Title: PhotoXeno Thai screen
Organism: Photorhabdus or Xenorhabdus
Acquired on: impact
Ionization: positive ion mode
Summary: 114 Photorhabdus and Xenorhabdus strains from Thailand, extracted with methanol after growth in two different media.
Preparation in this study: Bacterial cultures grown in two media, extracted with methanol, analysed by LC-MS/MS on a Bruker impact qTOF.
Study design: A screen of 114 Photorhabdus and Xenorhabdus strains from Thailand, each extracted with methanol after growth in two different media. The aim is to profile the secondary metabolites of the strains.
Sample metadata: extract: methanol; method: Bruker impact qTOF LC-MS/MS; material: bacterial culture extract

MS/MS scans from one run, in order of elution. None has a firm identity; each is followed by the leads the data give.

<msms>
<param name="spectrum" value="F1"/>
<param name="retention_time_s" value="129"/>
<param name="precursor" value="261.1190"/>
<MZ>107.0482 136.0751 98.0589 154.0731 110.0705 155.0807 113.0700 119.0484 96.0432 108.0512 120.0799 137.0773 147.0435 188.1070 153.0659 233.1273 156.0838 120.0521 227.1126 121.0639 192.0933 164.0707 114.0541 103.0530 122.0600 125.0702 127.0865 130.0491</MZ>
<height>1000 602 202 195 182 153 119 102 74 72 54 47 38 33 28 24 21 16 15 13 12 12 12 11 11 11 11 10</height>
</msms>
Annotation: [M+H]+ of C14H16N2O3; probably cyclo(tyrosyl-prolyl), O=C1NC(Cc2ccc(O)cc2)C(=O)N2CCCC12 or a near isomer. Likely class: Carboxylic acids and derivatives.
Fragment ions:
  155.0807 C7H11N2O2+
  136.0751 C8H10NO+
  119.0484 C8H7O+
  113.0700 C5H9N2O+
  107.0482 C7H7O+
  98.0589 C5H8NO+
  96.0432 C5H6NO+
Ranked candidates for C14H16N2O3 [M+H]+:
  cyclo(tyrosyl-prolyl), O=C1NC(Cc2ccc(O)cc2)C(=O)N2CCCC12, p=87%
  O=C1NC2CCCN(C2=O)C1Cc1ccc(O)cc1, p=4%
  none of these, p=9%

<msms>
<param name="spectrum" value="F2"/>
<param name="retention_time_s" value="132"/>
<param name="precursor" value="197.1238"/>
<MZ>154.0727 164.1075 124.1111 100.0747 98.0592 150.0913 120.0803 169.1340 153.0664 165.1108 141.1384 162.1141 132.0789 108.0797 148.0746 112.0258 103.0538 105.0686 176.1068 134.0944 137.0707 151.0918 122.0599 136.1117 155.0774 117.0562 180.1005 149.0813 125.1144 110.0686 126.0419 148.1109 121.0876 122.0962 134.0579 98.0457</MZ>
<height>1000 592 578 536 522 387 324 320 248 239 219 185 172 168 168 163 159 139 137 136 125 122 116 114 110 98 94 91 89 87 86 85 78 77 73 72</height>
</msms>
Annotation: Fragments with one fitting formula: 141.1384 C8H17N2+, 122.0962 C8H12N+.

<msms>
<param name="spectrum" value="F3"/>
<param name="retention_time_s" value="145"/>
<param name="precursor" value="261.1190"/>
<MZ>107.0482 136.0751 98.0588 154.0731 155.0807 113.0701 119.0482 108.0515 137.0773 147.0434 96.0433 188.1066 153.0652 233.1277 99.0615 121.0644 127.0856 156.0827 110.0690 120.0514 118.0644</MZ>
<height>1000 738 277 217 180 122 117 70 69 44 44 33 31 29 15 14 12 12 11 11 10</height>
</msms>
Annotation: [M+H]+ of C14H16N2O3; probably cyclo(tyrosyl-prolyl), O=C1NC(Cc2ccc(O)cc2)C(=O)N2CCCC12 or a near isomer. Likely class: Carboxylic acids and derivatives.
Fragment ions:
  155.0807 C7H11N2O2+
  147.0434 C9H7O2+
  136.0751 C8H10NO+
  119.0482 C8H7O+
  113.0701 C5H9N2O+
  107.0482 C7H7O+
  98.0588 C5H8NO+
  96.0433 C5H6NO+
Ranked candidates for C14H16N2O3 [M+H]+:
  cyclo(tyrosyl-prolyl), O=C1NC(Cc2ccc(O)cc2)C(=O)N2CCCC12, p=87%
  O=C1NC2CCCN(C2=O)C1Cc1ccc(O)cc1, p=4%
  none of these, p=9%

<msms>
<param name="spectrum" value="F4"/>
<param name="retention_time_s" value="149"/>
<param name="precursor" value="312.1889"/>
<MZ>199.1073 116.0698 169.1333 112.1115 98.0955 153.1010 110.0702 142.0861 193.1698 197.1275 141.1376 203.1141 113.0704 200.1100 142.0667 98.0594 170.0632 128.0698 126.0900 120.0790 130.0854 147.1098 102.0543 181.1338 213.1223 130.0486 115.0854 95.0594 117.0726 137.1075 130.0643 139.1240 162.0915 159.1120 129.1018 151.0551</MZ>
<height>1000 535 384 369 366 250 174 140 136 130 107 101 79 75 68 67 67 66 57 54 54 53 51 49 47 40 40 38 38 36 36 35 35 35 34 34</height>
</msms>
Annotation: Fragments with one fitting formula: 141.1376 C8H17N2+, 116.0698 C5H10NO2+, 112.1115 C7H14N+, 102.0543 C4H8NO2+, 98.0955 C6H12N+. Formula candidates: C15H26N3O4+ (score 0.23, explains 90%).

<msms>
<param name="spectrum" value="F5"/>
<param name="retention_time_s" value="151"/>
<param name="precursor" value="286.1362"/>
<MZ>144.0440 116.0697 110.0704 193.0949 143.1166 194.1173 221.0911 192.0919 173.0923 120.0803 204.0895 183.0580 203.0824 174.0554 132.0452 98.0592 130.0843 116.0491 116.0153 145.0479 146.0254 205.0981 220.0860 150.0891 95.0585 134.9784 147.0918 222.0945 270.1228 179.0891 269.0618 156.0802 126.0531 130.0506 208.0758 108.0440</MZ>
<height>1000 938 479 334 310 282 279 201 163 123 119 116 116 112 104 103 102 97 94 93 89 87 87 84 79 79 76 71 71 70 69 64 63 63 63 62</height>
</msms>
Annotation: Fragments with one fitting formula: 116.0697 C5H10NO2+. Formula candidates: C12H20N3O5+ (score 0.08, explains 88%).

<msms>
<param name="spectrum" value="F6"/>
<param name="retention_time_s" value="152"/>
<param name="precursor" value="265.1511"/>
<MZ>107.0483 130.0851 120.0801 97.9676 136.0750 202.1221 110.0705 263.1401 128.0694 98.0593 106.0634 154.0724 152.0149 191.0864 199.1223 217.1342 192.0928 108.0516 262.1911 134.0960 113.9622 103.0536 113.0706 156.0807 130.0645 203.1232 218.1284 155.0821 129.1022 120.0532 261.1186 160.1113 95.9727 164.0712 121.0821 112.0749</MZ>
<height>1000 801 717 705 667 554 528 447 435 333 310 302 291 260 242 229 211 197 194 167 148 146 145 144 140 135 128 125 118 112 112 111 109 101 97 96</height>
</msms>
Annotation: Formula candidates: C14H21N2O3+ (score 0.16, explains 78%).

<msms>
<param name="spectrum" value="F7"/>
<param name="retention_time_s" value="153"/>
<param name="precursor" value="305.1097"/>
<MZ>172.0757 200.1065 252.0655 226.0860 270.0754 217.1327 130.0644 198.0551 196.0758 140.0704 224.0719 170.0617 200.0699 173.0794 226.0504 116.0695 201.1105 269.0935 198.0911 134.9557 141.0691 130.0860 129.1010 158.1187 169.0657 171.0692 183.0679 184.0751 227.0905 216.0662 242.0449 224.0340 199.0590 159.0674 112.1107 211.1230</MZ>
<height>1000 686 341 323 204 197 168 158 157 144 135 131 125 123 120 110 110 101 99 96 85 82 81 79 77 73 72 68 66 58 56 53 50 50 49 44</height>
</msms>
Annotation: Precursor loses H2O + NH3 to 270.0754. Fragments with one fitting formula: 116.0695 C5H10NO2+. Formula candidates: C15H17N2O5+ (score 0.16, explains 92%).

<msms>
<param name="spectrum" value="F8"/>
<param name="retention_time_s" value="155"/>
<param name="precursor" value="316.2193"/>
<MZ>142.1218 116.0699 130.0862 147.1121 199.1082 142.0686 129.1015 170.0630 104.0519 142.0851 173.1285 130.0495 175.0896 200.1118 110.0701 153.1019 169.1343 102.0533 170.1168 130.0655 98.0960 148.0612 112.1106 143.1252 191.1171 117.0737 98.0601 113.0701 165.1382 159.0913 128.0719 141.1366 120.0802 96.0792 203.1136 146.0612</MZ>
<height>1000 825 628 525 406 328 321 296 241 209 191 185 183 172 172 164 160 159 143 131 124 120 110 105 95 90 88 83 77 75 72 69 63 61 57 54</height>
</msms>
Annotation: Ion formula probably C15H30N3O4+.
Fragment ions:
  199.1082 C9H15N2O3+
  173.1285 C8H17N2O2+
  170.1168 C9H16NO2+
  169.1343 C9H17N2O+
  165.1382 C10H17N2+
  159.0913 C10H11N2+
  153.1019 C8H13N2O+
  148.0612 C5H10NO4+
  147.1121 C6H15N2O2+
  142.1218 C8H16NO+
  142.0851 C7H12NO2+
  141.1366 C8H17N2+
  130.0862 C6H12NO2+
  130.0655 C9H8N+
  130.0495 C5H8NO3+
  129.1015 C6H13N2O+
  116.0699 C5H10NO2+
  113.0701 C5H9N2O+
  112.1106 C7H14N+
  110.0701 C5H8N3+
  102.0533 C4H8NO2+
  98.0960 C6H12N+
  98.0601 C5H8NO+
  96.0792 C6H10N+
